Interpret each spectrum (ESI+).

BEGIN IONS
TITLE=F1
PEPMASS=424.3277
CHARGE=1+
99.0806 31 C6H11O+
101.0967 6 C6H13O+
105.0704 7 C8H9+
115.0756 30 C6H11O2+
117.0914 11 C6H13O2+
133.0763 3
138.0671 3
144.1313 3
157.1227 100 C9H17O2+
158.8507 3
171.1391 7 C10H19O2+
203.1945 4
304.2018 3
315.1219 6
318.0836 6
328.7544 3
402.4861 3
END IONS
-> [M+NH4]+ of C21H42O7; best candidate, uncertain: C=CCOCC(C)OCC(C)OCC(C)OCC(C)OCC(C)OCC(C)O. Likely class: Organooxygen compounds. Estimated probability 0.59. Eluted at 254 s.
Candidates for C21H42O7 [M+NH4]+, with the chance of each: C=CCOCC(C)OCC(C)OCC(C)OCC(C)OCC(C)OCC(C)O, p=0.59; other, p=0.41

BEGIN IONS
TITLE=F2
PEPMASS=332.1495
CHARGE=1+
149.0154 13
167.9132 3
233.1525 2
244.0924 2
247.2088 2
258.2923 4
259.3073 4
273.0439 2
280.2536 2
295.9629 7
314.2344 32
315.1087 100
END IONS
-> Tentative composition C18H22NO5+. This scan alone may not settle the call. Eluted at 260 s.

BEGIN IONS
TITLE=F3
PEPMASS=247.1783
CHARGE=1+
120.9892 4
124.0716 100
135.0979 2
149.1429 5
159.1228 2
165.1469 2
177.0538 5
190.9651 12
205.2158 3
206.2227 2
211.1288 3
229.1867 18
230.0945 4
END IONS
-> Tentative composition C13H24N2NaO+. Another ion of the same compound would help confirm this. Much of the strong signal is not assigned to this ion. Eluted at 260 s.

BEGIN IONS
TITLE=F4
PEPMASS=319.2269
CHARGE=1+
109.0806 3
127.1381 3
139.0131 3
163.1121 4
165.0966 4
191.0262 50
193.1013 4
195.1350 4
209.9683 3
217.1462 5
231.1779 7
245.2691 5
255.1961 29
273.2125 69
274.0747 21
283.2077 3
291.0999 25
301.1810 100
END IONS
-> Tentative composition C20H31O3+. Much of the strong signal is not assigned to this ion. Eluted at 261 s.

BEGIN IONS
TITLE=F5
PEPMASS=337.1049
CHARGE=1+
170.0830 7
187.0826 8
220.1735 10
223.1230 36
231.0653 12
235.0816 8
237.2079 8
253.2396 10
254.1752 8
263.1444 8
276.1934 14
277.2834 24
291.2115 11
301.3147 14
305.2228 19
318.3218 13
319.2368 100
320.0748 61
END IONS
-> Tentative composition C18H18NaO5+. Another ion of the same compound would help confirm this. Much of the strong signal is not assigned to this ion. Eluted at 263 s.

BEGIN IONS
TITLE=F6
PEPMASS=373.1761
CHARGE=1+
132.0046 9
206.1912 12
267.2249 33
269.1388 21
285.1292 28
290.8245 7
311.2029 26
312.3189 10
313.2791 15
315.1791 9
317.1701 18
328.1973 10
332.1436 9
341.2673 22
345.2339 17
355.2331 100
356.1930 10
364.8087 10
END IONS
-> Tentative composition C20H25N2O5+. This scan alone may not settle the call. Much of the strong signal is not assigned to this ion. Eluted at 263 s.

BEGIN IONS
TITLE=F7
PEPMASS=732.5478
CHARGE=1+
104.1176 4
115.0750 13 C6H11O2+
117.0912 100 C6H13O2+
133.9419 3
174.9637 5
175.1336 36 C9H19O3+
180.8964 4
188.8549 4
199.1689 13 C12H23O2+
215.0240 4
227.1995 7
233.1741 11
287.8305 4
397.1222 4
468.4343 4
490.6701 5
581.3428 4
679.7605 4
END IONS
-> [M+NH4]+ of C36H74O13; best candidate, uncertain: PPG (12), CC(O)COC(C)COC(C)COC(C)COC(C)COC(C)COC(C)COC(C)COC(C)COC(C)COC(C)COC(C)CO. Estimated probability 0.65. Eluted at 263 s.
Candidates for C36H74O13 [M+NH4]+, with the chance of each: PPG (12), CC(O)COC(C)COC(C)COC(C)COC(C)COC(C)COC(C)COC(C)COC(C)COC(C)COC(C)COC(C)CO, p=0.65; other, p=0.35

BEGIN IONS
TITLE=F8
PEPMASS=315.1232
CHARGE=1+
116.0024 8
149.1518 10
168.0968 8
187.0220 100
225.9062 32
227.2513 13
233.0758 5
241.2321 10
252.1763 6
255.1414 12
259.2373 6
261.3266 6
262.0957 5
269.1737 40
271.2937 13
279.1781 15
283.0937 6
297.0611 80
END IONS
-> Tentative composition C18H19O5+. This scan alone may not settle the call. Much of the strong signal is not assigned to this ion. Eluted at 268 s.

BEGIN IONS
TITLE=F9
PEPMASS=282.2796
95.0857 3 C7H11+
97.1013 5 C7H13+
100.0759 3 C5H10NO+
109.1014 2 C8H13+
111.1170 4 C8H15+
114.0915 3 C6H12NO+
121.1015 2 C9H13+
123.1171 2 C9H15+
128.1074 3 C7H14NO+
135.1171 3 C10H15+
142.1228 3 C8H16NO+
149.1329 3 C11H17+
156.1389 2 C9H18NO+
163.1485 3
212.2020 2 C13H26NO+
247.2428 16 C18H31+
265.2533 19 C18H33O+
282.2798 100 precursor
END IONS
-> Tentatively the lipid FA 18:1 amide (C18H35NO, [M+H]+). Estimated probability 0.61. Eluted at 268 s.

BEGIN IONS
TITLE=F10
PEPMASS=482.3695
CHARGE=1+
97.0649 3
99.0805 28 C6H11O+
101.0961 7 C6H13O+
115.0755 25 C6H11O2+
117.0911 13 C6H13O2+
157.1227 100 C9H17O2+
175.1336 4 C9H19O3+
215.1645 5 C12H23O3+
227.2006 6 C14H27O2+
END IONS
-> Ion C24H52NO8+, likely [M+NH4]+ of C24H48O8; structure open. Estimated probability 0.85. Eluted at 270 s.
Candidates for C24H48O8 [M+NH4]+, with the chance of each: C=CCOCC(C)OCC(C)OCC(C)OCC(C)OCC(C)OCC(C)OCC(C)O (in silico), p=0.18; C=CCOC(C)COC(C)COC(C)COC(C)COC(C)COC(C)COC(C)CO (in silico), p=0.03; other, p=0.79

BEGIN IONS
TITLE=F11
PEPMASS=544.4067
113.1330 9 C8H17+
117.0913 8 C6H13O2+
131.0708 5 C6H11O3+
133.0863 100 C6H13O3+
157.1590 11 C10H21O+
161.1179 4
177.1128 39 C8H17O4+
201.1857 19 C12H25O2+
221.1394 7 C10H21O5+
227.2015 21 C14H27O2+
229.1541 2
245.2111 9 C14H29O3+
290.7562 2
371.2299 3
415.2541 7 C18H39O10+
483.3452 2
527.3830 12
544.4095 3 precursor
END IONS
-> [M+NH4]+ of C26H54O10; best candidate, uncertain: CCCCCCCCOCCOCCOCCOCCOCCOCCOCCOCCOCCO. Likely class: Organooxygen compounds. Estimated probability 0.53. Eluted at 273 s.
Candidates for C26H54O10 [M+NH4]+, with the chance of each: CCCCCCCCOCCOCCOCCOCCOCCOCCOCCOCCOCCO, p=0.53; CCCCC(CC)COCCOCCOCCOCCOCCOCCOCCOCCOCCO, p=0.06; other, p=0.41

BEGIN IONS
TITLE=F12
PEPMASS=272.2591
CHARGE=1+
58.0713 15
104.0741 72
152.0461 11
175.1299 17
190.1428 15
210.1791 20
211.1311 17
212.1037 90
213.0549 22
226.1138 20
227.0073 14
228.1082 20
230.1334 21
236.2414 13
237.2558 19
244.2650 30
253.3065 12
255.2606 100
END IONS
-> Tentative composition C16H34NO2+. Much of the strong signal is not assigned to this ion. Eluted at 278 s.

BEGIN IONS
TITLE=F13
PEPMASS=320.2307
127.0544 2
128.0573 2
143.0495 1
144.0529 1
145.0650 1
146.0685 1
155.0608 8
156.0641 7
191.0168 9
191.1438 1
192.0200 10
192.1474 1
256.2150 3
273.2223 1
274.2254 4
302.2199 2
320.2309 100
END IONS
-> Losses from the precursor: H2O to 302.2199, CH2O2 to 274.2254, CH2O2 + H2O to 256.2150. No formula scored well. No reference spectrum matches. Eluted at 280 s.

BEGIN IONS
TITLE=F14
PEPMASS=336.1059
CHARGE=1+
127.0542 8 C10H7+
143.0492 5 C10H7O+
145.0650 4 C10H9O+
155.0606 26
191.0166 63 C10H7O2S+
319.0794 100 C20H15O2S+
END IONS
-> Ion C20H18NO2S+, likely [M+NH4]+ of C20H14O2S; structure open. This scan alone may not settle the call. Estimated probability 0.78. Eluted at 281 s.
Candidates for C20H14O2S [M+NH4]+, with the chance of each: 2-naphthalen-2-ylsulfonylnaphthalene, O=S(=O)(c1ccc2ccccc2c1)c1ccc2ccccc2c1, p=0.23; 1-naphthalen-1-ylsulfonylnaphthalene, O=S(=O)(c1cccc2ccccc12)c1cccc2ccccc12, p=0.04; 2-naphthalen-1-ylsulfonylnaphthalene, O=S(=O)(c1ccc2ccccc2c1)c1cccc2ccccc12, p=0.03; other, p=0.70

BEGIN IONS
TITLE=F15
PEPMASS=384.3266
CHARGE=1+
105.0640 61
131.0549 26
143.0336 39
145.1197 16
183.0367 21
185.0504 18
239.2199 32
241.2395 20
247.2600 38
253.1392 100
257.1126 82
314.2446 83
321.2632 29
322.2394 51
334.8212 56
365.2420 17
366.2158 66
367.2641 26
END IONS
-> No formula scored well. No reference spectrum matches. Eluted at 283 s.

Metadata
Species: Homo sapiens
Mass spectrometer: LTQ Orbitrap Velos
Preparation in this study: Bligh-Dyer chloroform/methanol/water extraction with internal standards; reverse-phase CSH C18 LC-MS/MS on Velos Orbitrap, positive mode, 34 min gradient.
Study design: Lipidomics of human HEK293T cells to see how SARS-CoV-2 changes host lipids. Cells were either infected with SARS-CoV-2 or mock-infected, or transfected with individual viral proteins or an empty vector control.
Run details: strain: HEK293T-ACE2; material: cells; treatment: SARS-CoV-2 infection (USA-WA1/2020)
Data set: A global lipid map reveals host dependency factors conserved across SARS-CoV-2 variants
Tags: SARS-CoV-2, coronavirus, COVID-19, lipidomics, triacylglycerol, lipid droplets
